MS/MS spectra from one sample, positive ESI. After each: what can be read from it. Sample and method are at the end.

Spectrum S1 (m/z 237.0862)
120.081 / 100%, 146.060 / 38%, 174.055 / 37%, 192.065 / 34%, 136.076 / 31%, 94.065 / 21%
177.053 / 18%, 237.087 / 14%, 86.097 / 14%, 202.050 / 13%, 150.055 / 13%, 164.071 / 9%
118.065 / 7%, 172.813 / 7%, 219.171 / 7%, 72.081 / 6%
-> Likely Formylkynurenine, NC(CC(=O)c1ccccc1NC=O)C(=O)O (C11H12N2O4, [M+H]+). Estimated probability 0.79. tR 0.5 min.
Peaks: 237.087: C11H13N2O4+ precursor | 202.050: C11H8NO3+ loss of H2O + NH3 | 192.065: C10H10NO3+ loss of CH3NO | 174.055: C10H8NO2+ loss of CH5NO2 | 164.071: C9H10NO2+ (*CC(=O)c1ccccc1NC=O) | 150.055: C8H8NO2+ (*C(=O)c1ccccc1NC=O) | 146.060: C9H8NO+ loss of C2H5NO3 | 136.076: C8H10NO+ | 120.081: C8H10N+ | 118.065: C8H8N+ | 94.065: C6H8N+
Possible structures for C11H12N2O4 [M+H]+ (probability): Formylkynurenine, NC(CC(=O)c1ccccc1NC=O)C(=O)O 79% | 4-(2-aminophenyl)-2-formamido-4-oxobutanoic acid, Nc1ccccc1C(=O)CC(NC=O)C(=O)O 5% | not listed 16%

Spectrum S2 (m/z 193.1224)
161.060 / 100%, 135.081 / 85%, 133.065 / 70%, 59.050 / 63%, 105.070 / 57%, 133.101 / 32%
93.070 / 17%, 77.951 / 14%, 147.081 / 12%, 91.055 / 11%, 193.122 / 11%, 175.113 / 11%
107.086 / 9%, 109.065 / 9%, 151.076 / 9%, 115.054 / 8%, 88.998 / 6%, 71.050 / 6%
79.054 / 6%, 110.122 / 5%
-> The ion is C12H17O2+. Estimated probability 0.99. tR 2.1 min.
Peaks: 193.122: C12H17O2+ precursor | 175.113: C12H15O+ loss of H2O | 151.076: C9H11O2+ loss of C3H6 | 147.081: C10H11O+ loss of C2H6O | 135.081: C9H11O+ loss of C3H6O | 133.101: C10H13+ loss of C2H4O2 | 133.065: C9H9O+ loss of C3H8O | 115.054: C9H7+ loss of C3H10O2 | 109.065: C7H9O+ loss of C5H8O | 107.086: C8H11+ loss of C4H6O2 | 105.070: C8H9+ loss of C4H8O2 | 93.070: C7H9+ | 91.055: C7H7+ | 79.054: C6H7+ | 71.050: C4H7O+ | 59.050: C3H7O+

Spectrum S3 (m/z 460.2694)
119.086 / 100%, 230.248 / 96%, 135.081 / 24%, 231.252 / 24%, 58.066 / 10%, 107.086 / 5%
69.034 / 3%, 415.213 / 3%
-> Best ion formula, uncertain: C26H38NO6+. This scan alone may not settle the call. Estimated probability 0.79. tR 4.7 min.
Peaks: 230.248: C14H32NO+ | 135.081: C9H11O+ | 119.086: C9H11+ | 107.086: C8H11+ | 58.066: C3H8N+

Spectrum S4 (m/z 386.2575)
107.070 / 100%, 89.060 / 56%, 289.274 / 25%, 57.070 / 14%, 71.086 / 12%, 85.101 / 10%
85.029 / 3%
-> [M+NH4]+ of C17H36O6S; a weak lead is 2-(2-tridecoxyethoxy)ethyl hydrogen sulfate, CCCCCCCCCCCCCOCCOCCOS(=O)(=O)O or something close to it. Estimated probability 0.60. tR 5.4 min.
Peaks: 289.274: C17H37O3+ loss of H3NO3S | 107.070: C4H11O3+ | 89.060: C4H9O2+ | 85.101: C6H13+ | 71.086: C5H11+ | 57.070: C4H9+
Possible structures for C17H36O6S [M+NH4]+ (probability): 2-(2-tridecoxyethoxy)ethyl hydrogen sulfate, CCCCCCCCCCCCCOCCOCCOS(=O)(=O)O 60% | not listed 40%

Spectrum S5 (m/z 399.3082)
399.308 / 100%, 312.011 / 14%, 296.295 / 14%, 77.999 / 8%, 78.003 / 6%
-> The ion is C21H44NaO5+. Another ion of the same compound would help confirm this. tR 5.6 min.

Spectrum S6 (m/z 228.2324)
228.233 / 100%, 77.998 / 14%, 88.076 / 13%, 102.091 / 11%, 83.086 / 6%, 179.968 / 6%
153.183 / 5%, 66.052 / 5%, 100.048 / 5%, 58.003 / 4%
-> Likely formula C14H29NO ([M+H]+, ion C14H30NO+). tR 5.8 min.

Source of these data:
Source: Homo sapiens
Acquired on: Q Exactive
This injection: material: skin swab
Project: Pharm vs Control Skin study
Accession: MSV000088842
